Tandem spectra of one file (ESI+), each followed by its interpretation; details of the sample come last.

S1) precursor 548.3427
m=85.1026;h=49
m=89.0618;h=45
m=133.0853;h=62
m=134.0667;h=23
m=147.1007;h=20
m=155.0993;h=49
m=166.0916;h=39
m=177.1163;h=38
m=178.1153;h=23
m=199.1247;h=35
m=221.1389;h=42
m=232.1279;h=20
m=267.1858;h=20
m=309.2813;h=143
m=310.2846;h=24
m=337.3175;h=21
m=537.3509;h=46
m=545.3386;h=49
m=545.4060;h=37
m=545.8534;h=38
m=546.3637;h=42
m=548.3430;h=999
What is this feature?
No confident formula. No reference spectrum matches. Elutes at 7.7 min.

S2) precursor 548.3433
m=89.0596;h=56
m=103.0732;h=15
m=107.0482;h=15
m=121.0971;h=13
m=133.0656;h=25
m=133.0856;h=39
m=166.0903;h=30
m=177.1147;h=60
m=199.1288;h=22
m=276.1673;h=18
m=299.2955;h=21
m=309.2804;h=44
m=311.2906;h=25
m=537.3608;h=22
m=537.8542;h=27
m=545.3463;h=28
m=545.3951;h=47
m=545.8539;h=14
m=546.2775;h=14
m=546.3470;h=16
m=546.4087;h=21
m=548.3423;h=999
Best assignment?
Best ion formula, uncertain: C27H50NO10+. Elutes at 7.7 min.

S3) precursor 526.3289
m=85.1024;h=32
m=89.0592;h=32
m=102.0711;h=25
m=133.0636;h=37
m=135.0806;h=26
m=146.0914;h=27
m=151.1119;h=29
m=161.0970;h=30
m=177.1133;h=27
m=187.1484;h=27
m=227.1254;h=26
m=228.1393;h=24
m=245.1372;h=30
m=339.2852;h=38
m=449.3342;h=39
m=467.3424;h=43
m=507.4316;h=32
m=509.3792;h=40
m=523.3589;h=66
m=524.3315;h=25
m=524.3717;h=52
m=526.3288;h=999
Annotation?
By mass alone: 151.1119 C10H15O+, 146.0914 C5H12N3O2+, 135.0806 C9H11O+, 89.0592 C4H9O2+. No confident formula. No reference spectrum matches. Elutes at 7.7 min.
